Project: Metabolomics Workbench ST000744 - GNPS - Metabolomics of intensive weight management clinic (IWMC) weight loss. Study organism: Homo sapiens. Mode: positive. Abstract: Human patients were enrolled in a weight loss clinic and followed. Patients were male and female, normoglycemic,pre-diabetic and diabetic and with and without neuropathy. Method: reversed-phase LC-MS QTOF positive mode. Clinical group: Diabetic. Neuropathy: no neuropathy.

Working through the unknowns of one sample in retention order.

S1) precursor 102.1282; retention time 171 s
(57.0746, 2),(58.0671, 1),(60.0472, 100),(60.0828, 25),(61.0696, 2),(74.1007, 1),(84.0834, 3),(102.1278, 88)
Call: Best ion formula, uncertain: C6H16N+.

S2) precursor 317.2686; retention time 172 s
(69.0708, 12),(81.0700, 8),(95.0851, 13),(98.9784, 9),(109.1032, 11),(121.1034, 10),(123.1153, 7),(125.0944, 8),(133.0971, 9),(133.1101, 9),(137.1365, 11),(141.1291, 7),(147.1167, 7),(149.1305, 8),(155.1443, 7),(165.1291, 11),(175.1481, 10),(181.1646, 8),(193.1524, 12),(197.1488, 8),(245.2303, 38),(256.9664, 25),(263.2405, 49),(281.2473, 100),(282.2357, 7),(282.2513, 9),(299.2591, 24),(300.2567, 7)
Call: Precursor loses H2O to 299.2591, 2 H2O to 281.2473. Ion formula C18H37O4+; adduct and structure open. This scan alone may not settle the call.

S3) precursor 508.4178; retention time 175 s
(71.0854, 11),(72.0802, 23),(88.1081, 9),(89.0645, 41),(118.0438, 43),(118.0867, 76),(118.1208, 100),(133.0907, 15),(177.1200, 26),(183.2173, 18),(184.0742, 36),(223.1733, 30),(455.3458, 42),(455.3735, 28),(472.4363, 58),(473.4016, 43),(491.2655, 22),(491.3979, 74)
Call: Fragments with one fitting formula: 118.0867 C5H12NO2+, 72.0802 C4H10N+, 71.0854 C5H11+. Formula: undetermined. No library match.
